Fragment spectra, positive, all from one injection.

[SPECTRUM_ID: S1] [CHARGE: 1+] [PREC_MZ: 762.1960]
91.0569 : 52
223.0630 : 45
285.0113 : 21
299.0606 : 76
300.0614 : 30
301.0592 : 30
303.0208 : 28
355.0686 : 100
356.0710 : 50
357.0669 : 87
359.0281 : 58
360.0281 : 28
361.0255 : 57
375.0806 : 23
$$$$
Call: Likely siloxane background ion. Elutes at 1434 s.

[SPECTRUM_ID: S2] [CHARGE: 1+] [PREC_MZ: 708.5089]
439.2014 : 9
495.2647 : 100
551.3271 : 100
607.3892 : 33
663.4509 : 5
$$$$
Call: Ranked ion formulas (unconfirmed): C44H71NO4P+ (94% of fragment height). Elutes at 1326 s.

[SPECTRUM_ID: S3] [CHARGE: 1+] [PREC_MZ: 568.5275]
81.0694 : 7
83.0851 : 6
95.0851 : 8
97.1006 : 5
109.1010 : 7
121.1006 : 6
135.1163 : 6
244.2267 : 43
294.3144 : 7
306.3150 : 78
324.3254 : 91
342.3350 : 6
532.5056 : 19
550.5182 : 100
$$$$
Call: A weak lead: Cer 35:1;O3, C35H69NO4, [M+H]+. Elutes at 1407 s.
Fragment ions: m/z 81.0694 C6H9+ | m/z 83.0851 C6H11+ | m/z 95.0851 C7H11+ | m/z 97.1006 C7H13+ | m/z 109.1010 C8H13+ | m/z 121.1006 C9H13+ | m/z 135.1163 C10H15+ | m/z 244.2267 C14H30NO2+ | m/z 294.3144 C20H40N+ | m/z 306.3150 C21H40N+ | m/z 324.3254 C21H42NO+ | m/z 342.3350 C21H44NO2+ | m/z 550.5182 C35H68NO3+

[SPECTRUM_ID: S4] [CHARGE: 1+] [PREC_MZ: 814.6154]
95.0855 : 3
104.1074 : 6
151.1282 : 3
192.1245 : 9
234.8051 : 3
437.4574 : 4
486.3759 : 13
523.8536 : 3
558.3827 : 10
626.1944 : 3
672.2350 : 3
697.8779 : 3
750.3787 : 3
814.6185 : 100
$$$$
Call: By mass alone: 95.0855 C7H11+. Elutes at 1339 s.

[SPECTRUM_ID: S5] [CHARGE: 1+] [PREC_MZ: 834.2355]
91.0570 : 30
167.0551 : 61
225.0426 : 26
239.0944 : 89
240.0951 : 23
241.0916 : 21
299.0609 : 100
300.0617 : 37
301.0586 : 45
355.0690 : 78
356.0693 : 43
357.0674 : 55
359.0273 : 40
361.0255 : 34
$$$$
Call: Not annotated. Elutes at 1414 s.

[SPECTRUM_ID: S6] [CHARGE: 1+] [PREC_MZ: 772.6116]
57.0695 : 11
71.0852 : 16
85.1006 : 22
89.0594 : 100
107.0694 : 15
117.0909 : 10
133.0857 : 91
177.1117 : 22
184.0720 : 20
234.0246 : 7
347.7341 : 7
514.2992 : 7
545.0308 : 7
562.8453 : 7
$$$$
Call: Ion formula probably C40H86NO12+. Elutes at 1319 s.
Fragment ions: m/z 57.0695 C4H9+ | m/z 71.0852 C5H11+ | m/z 85.1006 C6H13+ | m/z 89.0594 C4H9O2+ | m/z 107.0694 C4H11O3+ | m/z 117.0909 C6H13O2+ | m/z 133.0857 C6H13O3+ | m/z 177.1117 C8H17O4+ | m/z 184.0720 C9H12O4+•
Candidates for C40H82O12 [M+NH4]+, with the chance of each: CCCCCCCCCCCCCCCCCCOCCOCCOCCOCCOCCOCCOCCOCCOCCOCCOCCO (0.20) | CCCCCCCCCCOCCOCCOCCOCCOCCOCCOCCOCCOCCOCCOCCOCCCCCCCC (0.08) | other (0.72)

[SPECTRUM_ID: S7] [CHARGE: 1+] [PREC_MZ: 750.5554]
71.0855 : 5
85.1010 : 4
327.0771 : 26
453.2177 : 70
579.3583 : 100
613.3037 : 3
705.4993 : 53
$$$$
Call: Ranked ion formulas (unconfirmed): C47H77NO4P+ (75% of fragment height). Mass differences fit C2H7N to 705.4993. Elutes at 1426 s.

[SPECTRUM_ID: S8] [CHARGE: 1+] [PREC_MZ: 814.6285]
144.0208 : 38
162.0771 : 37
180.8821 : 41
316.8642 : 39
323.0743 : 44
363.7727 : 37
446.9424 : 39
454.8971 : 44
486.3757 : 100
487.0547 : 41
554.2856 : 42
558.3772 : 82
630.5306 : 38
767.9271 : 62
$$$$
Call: Ion formula probably C46H89NO8P+. Elutes at 1376 s.

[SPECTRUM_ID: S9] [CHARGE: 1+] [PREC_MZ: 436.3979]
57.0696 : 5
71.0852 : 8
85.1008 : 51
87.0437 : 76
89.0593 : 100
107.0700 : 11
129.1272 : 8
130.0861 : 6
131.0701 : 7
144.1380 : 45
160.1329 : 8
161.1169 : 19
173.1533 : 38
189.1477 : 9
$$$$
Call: Ion formula probably C24H54NO5+. This spectrum alone may not be enough to confirm it. Elutes at 1320 s.
Fragment ions: m/z 57.0696 C4H9+ | m/z 71.0852 C5H11+ | m/z 85.1008 C6H13+ | m/z 87.0437 C4H7O2+ | m/z 107.0700 C4H11O3+ | m/z 129.1272 C8H17O+ | m/z 131.0701 C6H11O3+ | m/z 160.1329 C8H18NO2+ | m/z 161.1169 C8H17O3+ | m/z 173.1533 C10H21O2+ | m/z 189.1477 C10H21O3+

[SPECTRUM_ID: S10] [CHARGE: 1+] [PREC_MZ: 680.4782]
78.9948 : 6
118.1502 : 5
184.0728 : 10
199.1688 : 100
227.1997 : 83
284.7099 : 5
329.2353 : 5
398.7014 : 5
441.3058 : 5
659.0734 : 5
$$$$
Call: Ion formula probably C42H67NO4P+. This ion alone may not settle the call. Elutes at 1323 s.

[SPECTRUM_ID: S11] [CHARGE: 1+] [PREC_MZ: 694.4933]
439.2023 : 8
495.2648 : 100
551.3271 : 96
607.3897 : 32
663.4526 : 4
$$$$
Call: Ranked ion formulas (unconfirmed): C43H69NO4P+ (100% of fragment height). Elutes at 1325 s.

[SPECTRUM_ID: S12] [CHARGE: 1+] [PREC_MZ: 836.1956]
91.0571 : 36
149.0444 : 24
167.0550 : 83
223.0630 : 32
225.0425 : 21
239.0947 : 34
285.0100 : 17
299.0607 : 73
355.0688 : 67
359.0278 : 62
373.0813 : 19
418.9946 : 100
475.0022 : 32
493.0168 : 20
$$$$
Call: Likely siloxane background ion. Elutes at 1392 s.

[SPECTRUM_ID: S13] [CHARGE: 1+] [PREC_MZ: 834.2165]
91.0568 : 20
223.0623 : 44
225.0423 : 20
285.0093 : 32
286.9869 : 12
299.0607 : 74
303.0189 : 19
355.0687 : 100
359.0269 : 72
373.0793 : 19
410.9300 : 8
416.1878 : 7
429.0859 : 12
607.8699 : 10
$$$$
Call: Likely siloxane background ion. Elutes at 1352 s.

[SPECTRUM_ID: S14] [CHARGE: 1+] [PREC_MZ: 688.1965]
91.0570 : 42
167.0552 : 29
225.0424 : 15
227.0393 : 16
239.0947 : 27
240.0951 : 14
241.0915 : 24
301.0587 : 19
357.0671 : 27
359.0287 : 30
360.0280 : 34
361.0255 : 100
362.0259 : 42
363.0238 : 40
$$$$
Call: Not annotated. Elutes at 1430 s.

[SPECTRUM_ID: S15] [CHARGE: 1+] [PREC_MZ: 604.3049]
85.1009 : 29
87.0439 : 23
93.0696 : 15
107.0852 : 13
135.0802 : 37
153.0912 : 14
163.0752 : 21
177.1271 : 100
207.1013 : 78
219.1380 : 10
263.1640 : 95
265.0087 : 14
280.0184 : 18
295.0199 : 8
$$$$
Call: By mass alone: 153.0912 C9H13O2+, 135.0802 C9H11O+, 107.0852 C8H11+, 93.0696 C7H9+, 87.0439 C4H7O2+, 85.1009 C6H13+. Elutes at 1332 s.

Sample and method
Source given for the study: environmental samples
Acquired on: LTQ Orbitrap Elite
Preparation in this study: 1 L bulk water filtered (0.2 um), dissolved organic matter extracted by solid phase extraction on PPL (200 mg); LTQ Orbitrap Elite LC-MS.
Extract: solid phase extraction, PPL 200 mg
Material: bulk seawater dissolved organic matter
Dataset: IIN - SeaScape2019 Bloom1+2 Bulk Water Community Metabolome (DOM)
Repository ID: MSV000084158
